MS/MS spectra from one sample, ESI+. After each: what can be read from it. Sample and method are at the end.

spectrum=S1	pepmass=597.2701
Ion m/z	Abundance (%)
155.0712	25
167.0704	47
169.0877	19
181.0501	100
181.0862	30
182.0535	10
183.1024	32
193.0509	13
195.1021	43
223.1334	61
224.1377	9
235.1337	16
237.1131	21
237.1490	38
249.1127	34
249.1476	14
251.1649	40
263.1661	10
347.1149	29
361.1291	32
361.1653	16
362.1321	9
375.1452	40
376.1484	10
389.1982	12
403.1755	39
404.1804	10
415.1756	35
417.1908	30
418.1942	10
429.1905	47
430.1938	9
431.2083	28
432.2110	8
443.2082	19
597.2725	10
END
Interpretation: Likely formula C33H40O10 ([M+H]+, ion C33H41O10+). A better scan would help confirm this. Estimated probability 0.85. Eluted at 7.6 min.
Peaks: 181.0501 C9H9O4+; 181.0862 C10H13O3+; 183.1024 C10H15O3+; 193.0509 C10H9O4+; 195.1021 C11H15O3+; 223.1334 C13H19O3+; 235.1337 C14H19O3+; 237.1131 C13H17O4+; 237.1490 C14H21O3+; 249.1127 C14H17O4+; 249.1476 C15H21O3+; 251.1649 C15H23O3+; 263.1661 C16H23O3+; 347.1149 C18H19O7+; 361.1291 C19H21O7+; 361.1653 C20H25O6+; 375.1452 C20H23O7+; 389.1982 C22H29O6+; 403.1755 C22H27O7+; 415.1756 C23H27O7+; 417.1908 C23H29O7+; 429.1905 C24H29O7+; 431.2083 C24H31O7+; 443.2082 C25H31O7+; 597.2725 C33H41O10+ precursor

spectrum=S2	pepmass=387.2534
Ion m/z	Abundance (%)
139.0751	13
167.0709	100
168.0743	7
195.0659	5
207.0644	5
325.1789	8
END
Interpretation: Ion formula probably C24H35O4+. Estimated probability 0.81. Eluted at 7.2 min.
Peaks: 139.0751 C8H11O2+; 195.0659 C10H11O4+; 325.1789 C21H25O3+ loss of C3H10O

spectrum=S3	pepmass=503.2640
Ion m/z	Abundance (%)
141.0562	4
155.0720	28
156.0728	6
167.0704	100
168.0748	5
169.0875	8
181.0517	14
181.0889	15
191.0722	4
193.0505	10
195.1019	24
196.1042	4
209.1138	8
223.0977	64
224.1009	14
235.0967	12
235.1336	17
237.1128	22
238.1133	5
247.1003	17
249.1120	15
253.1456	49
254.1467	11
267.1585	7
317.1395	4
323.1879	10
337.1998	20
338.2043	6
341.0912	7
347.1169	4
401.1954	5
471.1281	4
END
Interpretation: Ion formula probably C28H39O8+. Estimated probability 0.51. Eluted at 7.4 min.
Peaks: 193.0505 C10H9O4+; 195.1019 C11H15O3+; 223.0977 C12H15O4+; 235.0967 C13H15O4+; 235.1336 C14H19O3+; 237.1128 C13H17O4+; 249.1120 C14H17O4+; 267.1585 C15H23O4+; 317.1395 C18H21O5+; 323.1879 C18H27O5+; 337.1998 C19H29O5+; 401.1954 C23H29O6+

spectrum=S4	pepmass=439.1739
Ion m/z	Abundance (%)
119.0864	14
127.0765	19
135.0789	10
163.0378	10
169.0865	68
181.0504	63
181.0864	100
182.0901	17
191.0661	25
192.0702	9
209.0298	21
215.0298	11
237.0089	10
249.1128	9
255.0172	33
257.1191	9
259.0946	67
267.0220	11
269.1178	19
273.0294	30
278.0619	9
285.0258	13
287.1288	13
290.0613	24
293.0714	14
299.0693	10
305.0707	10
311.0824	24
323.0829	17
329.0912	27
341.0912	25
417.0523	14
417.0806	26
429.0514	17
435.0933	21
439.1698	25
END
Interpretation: Composition C23H28NaO7+; not identified further. This ion alone may not settle the call. Eluted at 7.3 min.

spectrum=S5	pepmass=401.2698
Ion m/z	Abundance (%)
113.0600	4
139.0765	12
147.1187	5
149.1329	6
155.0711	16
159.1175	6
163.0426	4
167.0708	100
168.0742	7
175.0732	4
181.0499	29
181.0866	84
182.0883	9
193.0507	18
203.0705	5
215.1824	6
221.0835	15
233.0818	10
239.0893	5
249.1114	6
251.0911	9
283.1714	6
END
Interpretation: Likely formula C25H36O4 ([M+H]+, ion C25H37O4+). Estimated probability 0.83. Eluted at 7.3 min.
Possible structures for C25H36O4 [M+H]+ (probability): 0.38 Actinopyrone A, CC=C(C)C(O)C(C)C=C(C)C=CCC(C)=CCc1oc(OC)c(C)c(=O)c1C; 0.04 CCC(O)C(C)C=C(C)C1C(C)=CC2(C)C1C2(C)c1oc(OC)c(C)c(=O)c1C (in silico); 0.03 CC=C(C)C(O)C(C)C=C(C)C=CCC(C)=CCc1oc(O)c(CC)c(=O)c1C; 0.55 something else
Peaks: 113.0600 C6H9O2+; 139.0765 C8H11O2+; 149.1329 C11H17+; 159.1175 C12H15+; 181.0499 C9H9O4+; 181.0866 C10H13O3+; 193.0507 C10H9O4+; 203.0705 C12H11O3+; 233.0818 C13H13O4+; 249.1114 C14H17O4+; 283.1714 C19H23O2+

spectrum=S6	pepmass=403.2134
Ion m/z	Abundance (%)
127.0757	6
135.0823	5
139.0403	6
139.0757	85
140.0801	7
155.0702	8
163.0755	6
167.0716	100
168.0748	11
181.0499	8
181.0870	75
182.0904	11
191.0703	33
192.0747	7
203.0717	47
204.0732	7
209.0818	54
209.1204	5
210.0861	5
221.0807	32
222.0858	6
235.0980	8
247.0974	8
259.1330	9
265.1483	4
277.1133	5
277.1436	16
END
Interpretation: Ion formula probably C23H31O6+. Estimated probability 0.88. Eluted at 7.5 min.
Peaks: 127.0757 C7H11O2+; 139.0757 C8H11O2+; 163.0755 C10H11O2+; 181.0499 C9H9O4+; 181.0870 C10H13O3+; 191.0703 C11H11O3+; 203.0717 C12H11O3+; 209.0818 C11H13O4+; 221.0807 C12H13O4+; 235.0980 C13H15O4+; 247.0974 C14H15O4+; 259.1330 C16H19O3+; 277.1436 C16H21O4+

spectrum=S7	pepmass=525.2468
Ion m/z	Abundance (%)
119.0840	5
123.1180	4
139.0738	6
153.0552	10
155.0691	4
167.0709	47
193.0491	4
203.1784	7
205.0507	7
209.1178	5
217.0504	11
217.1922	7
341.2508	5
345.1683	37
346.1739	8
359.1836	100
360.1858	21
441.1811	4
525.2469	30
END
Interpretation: Ion formula probably C28H38NaO8+. Estimated probability 0.85. Eluted at 7.4 min.
Peaks: 123.1180 C9H15+; 139.0738 C6H12NaO2+; 153.0552 C8H9O3+; 193.0491 C10H9O4+; 205.0507 C11H9O4+; 209.1178 C12H17O3+; 217.0504 C12H9O4+; 345.1683 C18H26NaO5+; 359.1836 C19H28NaO5+; 525.2469 C28H38NaO8+ precursor

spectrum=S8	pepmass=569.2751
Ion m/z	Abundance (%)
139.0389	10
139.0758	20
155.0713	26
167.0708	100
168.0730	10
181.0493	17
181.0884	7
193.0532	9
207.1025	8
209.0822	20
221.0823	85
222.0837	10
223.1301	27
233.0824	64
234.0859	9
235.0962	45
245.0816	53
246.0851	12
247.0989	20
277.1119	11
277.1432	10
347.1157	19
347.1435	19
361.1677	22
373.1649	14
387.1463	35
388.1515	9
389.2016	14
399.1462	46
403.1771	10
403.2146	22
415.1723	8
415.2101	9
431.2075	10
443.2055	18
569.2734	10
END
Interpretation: Ion formula probably C32H41O9+. Estimated probability 0.81. Eluted at 7.6 min.
Peaks: 139.0389 C7H7O3+; 139.0758 C8H11O2+; 181.0493 C9H9O4+; 207.1025 C12H15O3+; 209.0822 C11H13O4+; 221.0823 C12H13O4+; 233.0824 C13H13O4+; 235.0962 C13H15O4+; 245.0816 C14H13O4+; 277.1432 C16H21O4+; 373.1649 C21H25O6+; 387.1463 C21H23O7+; 399.1462 C22H23O7+; 403.1771 C22H27O7+; 403.2146 C23H31O6+; 415.2101 C24H31O6+; 431.2075 C24H31O7+; 443.2055 C25H31O7+; 569.2734 C32H41O9+ precursor

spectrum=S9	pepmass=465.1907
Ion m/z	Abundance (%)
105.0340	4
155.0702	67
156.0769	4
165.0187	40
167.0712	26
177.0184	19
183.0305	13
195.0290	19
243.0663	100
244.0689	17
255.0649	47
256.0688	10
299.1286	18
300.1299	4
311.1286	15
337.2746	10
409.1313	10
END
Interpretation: Ion formula probably C27H29O7+. Estimated probability 0.51. Eluted at 7.6 min.
Peaks: 105.0340 C7H5O+; 165.0187 C8H5O4+; 177.0184 C9H5O4+; 195.0290 C9H7O5+; 243.0663 C14H11O4+; 255.0649 C15H11O4+; 299.1286 C18H19O4+; 311.1286 C19H19O4+; 409.1313 C23H21O7+ loss of C4H8

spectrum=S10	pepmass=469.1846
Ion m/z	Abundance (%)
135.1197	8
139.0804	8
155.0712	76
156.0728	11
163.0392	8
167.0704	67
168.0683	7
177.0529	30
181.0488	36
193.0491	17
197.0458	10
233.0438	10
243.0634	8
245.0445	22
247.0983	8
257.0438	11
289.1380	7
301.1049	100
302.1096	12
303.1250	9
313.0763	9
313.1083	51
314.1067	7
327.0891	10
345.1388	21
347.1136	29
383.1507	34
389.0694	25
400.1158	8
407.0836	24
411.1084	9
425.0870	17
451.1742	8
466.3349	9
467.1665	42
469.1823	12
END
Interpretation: Ion formula probably C24H30NaO8+. Estimated probability 0.66. Eluted at 7.6 min.
Peaks: 163.0392 C9H7O3+; 177.0529 C8H10NaO3+; 181.0488 C9H9O4+; 193.0491 C10H9O4+; 197.0458 C9H9O5+; 243.0634 C12H12NaO4+; 245.0445 C13H9O5+; 247.0983 C14H15O4+; 301.1049 C15H18NaO5+; 303.1250 C17H19O5+; 313.1083 C18H17O5+; 347.1136 C18H19O7+; 383.1507 C22H23O6+ loss of C2H7NaO2; 411.1084 C20H20NaO8+ loss of C4H10; 451.1742 C24H28NaO7+ loss of H2O; 469.1823 C24H30NaO8+ precursor

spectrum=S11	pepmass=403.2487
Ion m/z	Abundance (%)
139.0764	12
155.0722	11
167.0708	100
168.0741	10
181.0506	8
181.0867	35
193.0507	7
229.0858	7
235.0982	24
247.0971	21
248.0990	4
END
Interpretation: Likely formula C24H34O5 ([M+H]+, ion C24H35O5+). Estimated probability 0.84. Eluted at 7.5 min.
Peaks: 139.0764 C8H11O2+; 181.0506 C9H9O4+; 181.0867 C10H13O3+; 193.0507 C10H9O4+; 229.0858 C14H13O3+; 235.0982 C13H15O4+; 247.0971 C14H15O4+

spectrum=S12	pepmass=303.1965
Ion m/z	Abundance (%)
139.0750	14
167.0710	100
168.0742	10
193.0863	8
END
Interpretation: Likely formula C19H26O3 ([M+H]+, ion C19H27O3+). Estimated probability 0.71. Eluted at 7.5 min.
Possible structures for C19H26O3 [M+H]+ (probability): 0.14 COc1cc2c(cc1OC)OC1(C=CC(C(C)C)CC1)CC2; 0.86 something else
Peaks: 139.0750 C8H11O2+; 193.0863 C11H13O3+

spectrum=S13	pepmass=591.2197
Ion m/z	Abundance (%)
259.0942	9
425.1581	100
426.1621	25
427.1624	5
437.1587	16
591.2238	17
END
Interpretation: Likely formula C31H36O10 ([M+Na]+, ion C31H36NaO10+). Class: Organooxygen compounds. This ion alone may not settle the call. Estimated probability 0.89. Eluted at 7.4 min.
Peaks: 259.0942 C13H16NaO4+; 591.2238 C31H36NaO10+ precursor

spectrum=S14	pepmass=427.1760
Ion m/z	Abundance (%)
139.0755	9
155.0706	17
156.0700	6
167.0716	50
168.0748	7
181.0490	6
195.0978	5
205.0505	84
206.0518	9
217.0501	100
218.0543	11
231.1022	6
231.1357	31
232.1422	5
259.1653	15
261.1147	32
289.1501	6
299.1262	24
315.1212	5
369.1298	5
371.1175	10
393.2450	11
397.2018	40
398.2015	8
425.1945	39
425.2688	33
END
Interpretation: Ion formula probably C24H27O7+. Estimated probability 0.78. Eluted at 7.5 min.
Peaks: 139.0755 C8H11O2+; 181.0490 C9H9O4+; 205.0505 C11H9O4+; 217.0501 C12H9O4+; 231.1022 C14H15O3+

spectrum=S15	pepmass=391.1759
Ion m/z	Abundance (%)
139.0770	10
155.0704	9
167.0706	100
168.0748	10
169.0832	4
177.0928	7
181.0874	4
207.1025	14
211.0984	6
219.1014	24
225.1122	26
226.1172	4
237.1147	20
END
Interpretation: Likely formula C21H26O7 ([M+H]+, ion C21H27O7+). Estimated probability 0.81. Eluted at 7.7 min.
Possible structures for C21H26O7 [M+H]+ (probability): 0.14 CCc1oc(=O)c(Cc2c(OC)cc(O)c(C(=O)C(C)CC)c2O)c(O)c1C; 0.86 something else
Peaks: 181.0874 C10H13O3+; 207.1025 C12H15O3+; 219.1014 C13H15O3+; 225.1122 C12H17O4+

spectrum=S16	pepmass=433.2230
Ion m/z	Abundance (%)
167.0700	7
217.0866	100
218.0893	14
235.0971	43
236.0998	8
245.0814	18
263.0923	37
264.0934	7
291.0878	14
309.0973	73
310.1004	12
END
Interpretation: Ion formula probably C24H33O7+. Estimated probability 0.65. Eluted at 7.4 min.
Peaks: 217.0866 C13H13O3+; 235.0971 C13H15O4+; 245.0814 C14H13O4+; 263.0923 C14H15O5+; 291.0878 C15H15O6+; 309.0973 C15H17O7+

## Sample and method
Source given for the study: food metagenome
Instrument: maXis
Study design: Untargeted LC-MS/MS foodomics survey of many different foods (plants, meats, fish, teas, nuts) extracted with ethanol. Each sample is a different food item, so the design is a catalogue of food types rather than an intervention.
Material: curry plant
Setting: food
Extract: ethanol
Method: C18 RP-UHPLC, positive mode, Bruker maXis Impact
Food type: Curry_plant
Dataset: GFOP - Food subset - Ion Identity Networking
